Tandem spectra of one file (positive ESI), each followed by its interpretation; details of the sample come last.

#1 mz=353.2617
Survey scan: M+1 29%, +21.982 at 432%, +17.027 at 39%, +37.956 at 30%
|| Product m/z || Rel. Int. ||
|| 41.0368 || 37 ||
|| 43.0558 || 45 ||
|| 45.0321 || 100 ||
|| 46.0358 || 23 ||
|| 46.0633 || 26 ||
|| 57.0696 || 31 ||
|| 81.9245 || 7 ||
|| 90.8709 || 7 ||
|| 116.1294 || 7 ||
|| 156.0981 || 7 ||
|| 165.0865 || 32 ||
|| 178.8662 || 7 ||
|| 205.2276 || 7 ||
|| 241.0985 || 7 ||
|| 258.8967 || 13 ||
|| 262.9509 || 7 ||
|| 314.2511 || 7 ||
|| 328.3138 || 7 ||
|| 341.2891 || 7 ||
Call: Low-mass fragments fit 57.0696 C4H9+, 46.0633 C2H8N+, 45.0321 C2H5O+, 43.0558 C3H7+, 41.0368 C3H5+. tR 1624 s. Energy setting: 20.

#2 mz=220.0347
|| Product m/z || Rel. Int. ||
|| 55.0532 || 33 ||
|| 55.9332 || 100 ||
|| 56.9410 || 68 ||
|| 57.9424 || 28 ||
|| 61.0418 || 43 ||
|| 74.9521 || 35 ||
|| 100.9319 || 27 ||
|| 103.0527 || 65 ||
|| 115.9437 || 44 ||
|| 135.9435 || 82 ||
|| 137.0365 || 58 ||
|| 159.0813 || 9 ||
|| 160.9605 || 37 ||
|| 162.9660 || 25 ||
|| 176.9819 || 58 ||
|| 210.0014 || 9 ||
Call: Reads as inorganic or metal-containing ion. Estimated probability 0.65. tR 1628 s. Energy setting: 20.

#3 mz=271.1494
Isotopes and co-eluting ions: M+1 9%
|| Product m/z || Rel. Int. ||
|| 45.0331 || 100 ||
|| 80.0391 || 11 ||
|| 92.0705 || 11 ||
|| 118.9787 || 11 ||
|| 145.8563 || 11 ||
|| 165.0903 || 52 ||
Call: Low-mass fragments fit 92.0705 C3H10NO2+, 45.0331 C2H5O+. tR 1623 s. Energy setting: 20.

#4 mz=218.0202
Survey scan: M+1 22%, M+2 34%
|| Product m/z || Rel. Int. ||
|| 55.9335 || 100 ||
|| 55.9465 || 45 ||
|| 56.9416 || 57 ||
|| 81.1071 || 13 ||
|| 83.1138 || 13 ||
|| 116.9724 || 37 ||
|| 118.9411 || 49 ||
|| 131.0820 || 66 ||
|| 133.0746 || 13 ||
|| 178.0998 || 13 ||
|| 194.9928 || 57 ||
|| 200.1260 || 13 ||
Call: Reads as inorganic or metal-containing ion. This scan alone may not settle the call. Estimated probability 0.78. tR 1625 s. Energy setting: 20.

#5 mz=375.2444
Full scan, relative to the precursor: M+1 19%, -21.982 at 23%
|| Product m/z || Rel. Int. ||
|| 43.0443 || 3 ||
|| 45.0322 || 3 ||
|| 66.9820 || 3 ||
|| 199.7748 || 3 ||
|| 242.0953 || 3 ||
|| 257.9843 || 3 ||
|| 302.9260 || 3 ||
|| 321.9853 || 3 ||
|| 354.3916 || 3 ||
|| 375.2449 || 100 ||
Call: Best ion formula, uncertain: C21H36NaO4+. Another ion of the same compound would help confirm this. tR 1626 s. Energy setting: 20.

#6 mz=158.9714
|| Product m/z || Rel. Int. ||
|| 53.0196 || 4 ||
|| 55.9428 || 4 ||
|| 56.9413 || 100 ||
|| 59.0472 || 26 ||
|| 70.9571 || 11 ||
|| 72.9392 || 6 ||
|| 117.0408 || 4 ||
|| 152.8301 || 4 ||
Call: Reads as inorganic or metal-containing ion. This scan alone may not settle the call. Estimated probability 0.76. tR 1624 s. Energy setting: 20.

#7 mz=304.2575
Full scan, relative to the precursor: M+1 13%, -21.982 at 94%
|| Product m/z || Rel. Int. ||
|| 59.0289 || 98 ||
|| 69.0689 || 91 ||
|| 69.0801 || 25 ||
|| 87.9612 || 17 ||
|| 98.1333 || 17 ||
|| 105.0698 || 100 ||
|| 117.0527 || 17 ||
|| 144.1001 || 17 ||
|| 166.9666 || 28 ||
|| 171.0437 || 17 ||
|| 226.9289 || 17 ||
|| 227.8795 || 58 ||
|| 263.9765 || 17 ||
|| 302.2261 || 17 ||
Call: Best ion formula, uncertain: C18H35NNaO+. Another ion of the same compound would help confirm this. Much of the strong signal is not assigned to this ion. tR 1626 s. Energy setting: 20.

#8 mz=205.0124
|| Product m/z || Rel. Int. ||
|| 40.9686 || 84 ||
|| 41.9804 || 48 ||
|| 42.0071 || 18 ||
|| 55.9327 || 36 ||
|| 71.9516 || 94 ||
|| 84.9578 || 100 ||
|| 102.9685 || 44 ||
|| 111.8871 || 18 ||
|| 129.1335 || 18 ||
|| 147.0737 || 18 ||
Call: Reads as inorganic or metal-containing ion. Estimated probability 0.65. tR 1624 s. Energy setting: 20.

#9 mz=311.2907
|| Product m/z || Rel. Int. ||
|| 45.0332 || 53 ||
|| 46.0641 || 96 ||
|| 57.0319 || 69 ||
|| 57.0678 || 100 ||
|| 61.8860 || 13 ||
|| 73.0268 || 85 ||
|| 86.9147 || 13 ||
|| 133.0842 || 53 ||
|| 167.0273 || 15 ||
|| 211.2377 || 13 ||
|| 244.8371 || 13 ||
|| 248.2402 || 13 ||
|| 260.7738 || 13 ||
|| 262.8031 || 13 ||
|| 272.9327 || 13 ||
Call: Low-mass fragments fit 73.0268 C3H5O2+, 57.0678 C4H9+, 57.0319 C3H5O+, 46.0641 C2H8N+, 45.0332 C2H5O+. The spectrum may be mixed. tR 1625 s. Energy setting: 20.

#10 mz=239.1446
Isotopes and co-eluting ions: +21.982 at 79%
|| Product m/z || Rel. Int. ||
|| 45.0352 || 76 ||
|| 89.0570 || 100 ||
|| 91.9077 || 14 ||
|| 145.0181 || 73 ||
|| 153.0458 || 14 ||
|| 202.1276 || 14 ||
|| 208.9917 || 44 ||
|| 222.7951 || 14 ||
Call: Ion formula C10H23O6+; adduct and structure open. This scan alone may not settle the call. Much of the strong signal is not assigned to this ion. tR 1625 s. Energy setting: 20.

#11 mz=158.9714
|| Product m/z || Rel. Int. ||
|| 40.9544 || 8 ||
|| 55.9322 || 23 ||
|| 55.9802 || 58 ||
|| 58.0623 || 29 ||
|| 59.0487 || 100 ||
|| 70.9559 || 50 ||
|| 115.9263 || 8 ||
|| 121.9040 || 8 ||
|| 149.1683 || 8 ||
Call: Reads as inorganic or metal-containing ion. Estimated probability 0.80. tR 1625 s. Energy setting: 20.

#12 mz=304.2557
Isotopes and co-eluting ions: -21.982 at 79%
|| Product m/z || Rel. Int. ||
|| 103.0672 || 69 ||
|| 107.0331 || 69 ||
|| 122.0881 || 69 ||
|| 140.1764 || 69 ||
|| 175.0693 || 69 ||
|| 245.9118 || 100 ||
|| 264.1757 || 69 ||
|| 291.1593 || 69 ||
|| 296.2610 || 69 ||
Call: Best ion formula, uncertain: C18H35NNaO+. Another ion of the same compound would help confirm this. Much of the strong signal is not assigned to this ion. tR 1628 s. Energy setting: 20.

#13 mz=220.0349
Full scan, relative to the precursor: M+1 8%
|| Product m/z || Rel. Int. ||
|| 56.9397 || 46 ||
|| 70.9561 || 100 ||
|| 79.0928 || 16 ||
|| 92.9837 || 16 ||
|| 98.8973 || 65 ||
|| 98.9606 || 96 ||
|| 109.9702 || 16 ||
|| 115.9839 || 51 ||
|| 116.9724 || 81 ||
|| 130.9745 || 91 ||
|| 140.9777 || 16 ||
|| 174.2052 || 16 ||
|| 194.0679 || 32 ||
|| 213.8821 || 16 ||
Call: Reads as inorganic or metal-containing ion. Estimated probability 0.65. tR 1625 s. Energy setting: 20.

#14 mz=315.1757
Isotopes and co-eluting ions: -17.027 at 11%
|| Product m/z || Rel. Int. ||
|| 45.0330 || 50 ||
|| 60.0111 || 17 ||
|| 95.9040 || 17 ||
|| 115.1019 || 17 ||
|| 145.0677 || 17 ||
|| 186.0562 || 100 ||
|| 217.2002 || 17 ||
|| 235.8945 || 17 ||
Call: Neutral losses: H3PO4 to 217.2002. Low-mass fragments fit 45.0330 C2H5O+. tR 1624 s. Energy setting: 20.

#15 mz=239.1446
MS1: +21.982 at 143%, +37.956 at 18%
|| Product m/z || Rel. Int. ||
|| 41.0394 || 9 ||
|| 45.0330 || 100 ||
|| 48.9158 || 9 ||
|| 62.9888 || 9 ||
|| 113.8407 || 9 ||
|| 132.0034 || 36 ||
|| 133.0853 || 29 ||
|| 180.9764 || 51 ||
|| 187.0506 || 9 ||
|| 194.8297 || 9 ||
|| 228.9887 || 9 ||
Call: C10H23O6+; most likely C10H22O6 as [M+H]+. No structure assigned. This scan alone may not settle the call. Estimated probability 0.90. tR 1627 s. Energy setting: 20.
Possible structures for C10H22O6 [M+H]+ (probability): pentaethylene glycol, OCCOCCOCCOCCOCCO: 26% | none of these: 74%

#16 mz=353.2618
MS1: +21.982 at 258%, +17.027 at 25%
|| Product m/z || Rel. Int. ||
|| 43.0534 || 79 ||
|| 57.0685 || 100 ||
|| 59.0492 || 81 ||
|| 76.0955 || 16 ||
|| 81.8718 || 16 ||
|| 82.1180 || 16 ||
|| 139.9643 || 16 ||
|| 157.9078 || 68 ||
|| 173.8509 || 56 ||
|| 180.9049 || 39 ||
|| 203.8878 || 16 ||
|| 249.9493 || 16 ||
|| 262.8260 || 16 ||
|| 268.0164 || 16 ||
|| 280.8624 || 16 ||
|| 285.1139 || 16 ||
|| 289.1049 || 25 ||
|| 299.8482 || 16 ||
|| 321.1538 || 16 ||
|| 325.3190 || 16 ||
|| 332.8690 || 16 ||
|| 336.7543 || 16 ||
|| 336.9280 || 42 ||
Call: Low-mass fragments fit 59.0492 C3H7O+, 57.0685 C4H9+, 43.0534 C3H7+. tR 1624 s. Energy setting: 20.

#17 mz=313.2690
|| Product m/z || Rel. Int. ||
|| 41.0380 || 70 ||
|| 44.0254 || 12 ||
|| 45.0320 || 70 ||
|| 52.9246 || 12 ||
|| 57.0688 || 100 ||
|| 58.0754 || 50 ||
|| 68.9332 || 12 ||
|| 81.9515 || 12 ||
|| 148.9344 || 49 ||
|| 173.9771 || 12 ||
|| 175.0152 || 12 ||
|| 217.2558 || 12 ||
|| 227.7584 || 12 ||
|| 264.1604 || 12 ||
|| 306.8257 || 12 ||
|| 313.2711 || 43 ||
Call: Low-mass fragments fit 57.0688 C4H9+, 45.0320 C2H5O+, 41.0380 C3H5+. Formula candidates: C19H37O3+ (score 0.24, explains 40%). tR 1627 s. Energy setting: 20.

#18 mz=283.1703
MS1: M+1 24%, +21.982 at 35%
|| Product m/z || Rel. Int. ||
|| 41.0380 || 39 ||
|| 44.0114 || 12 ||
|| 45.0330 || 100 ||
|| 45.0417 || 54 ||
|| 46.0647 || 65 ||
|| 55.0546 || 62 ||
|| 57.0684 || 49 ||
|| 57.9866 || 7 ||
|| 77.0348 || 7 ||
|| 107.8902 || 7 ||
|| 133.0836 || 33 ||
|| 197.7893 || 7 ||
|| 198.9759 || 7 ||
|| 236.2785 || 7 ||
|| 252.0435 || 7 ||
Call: Low-mass fragments fit 57.0684 C4H9+, 55.0546 C4H7+, 46.0647 C2H8N+, 45.0330 C2H5O+, 41.0380 C3H5+. tR 1626 s. Energy setting: 20.

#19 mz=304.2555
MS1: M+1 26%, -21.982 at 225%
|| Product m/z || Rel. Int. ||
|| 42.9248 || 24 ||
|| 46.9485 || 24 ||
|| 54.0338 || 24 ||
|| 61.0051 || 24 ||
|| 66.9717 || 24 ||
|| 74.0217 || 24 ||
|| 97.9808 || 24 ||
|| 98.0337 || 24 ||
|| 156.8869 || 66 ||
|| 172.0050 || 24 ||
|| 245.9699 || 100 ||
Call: Best ion formula, uncertain: C18H35NNaO+. Another ion of the same compound would help confirm this. Much of the strong signal is not assigned to this ion. tR 1626 s. Energy setting: 20.

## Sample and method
Source: Homo sapiens
MS platform: Bruker TIMS tof MS
Preparation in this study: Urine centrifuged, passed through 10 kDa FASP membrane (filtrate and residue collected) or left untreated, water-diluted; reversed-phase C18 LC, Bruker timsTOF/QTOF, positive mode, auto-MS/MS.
This injection: material: urine; extract: untreated raw urine; factor: Metabolite peak Area; chromatography: Reversed phase; Bruker Intensity Solo 1.8 C18-2 (2.1 × 100 mm 1.8 μm 90 Å); sample source: Urine
Project: Evaluation of FASP protocol for a mass spectrometry based multiomics analysis of urine sample
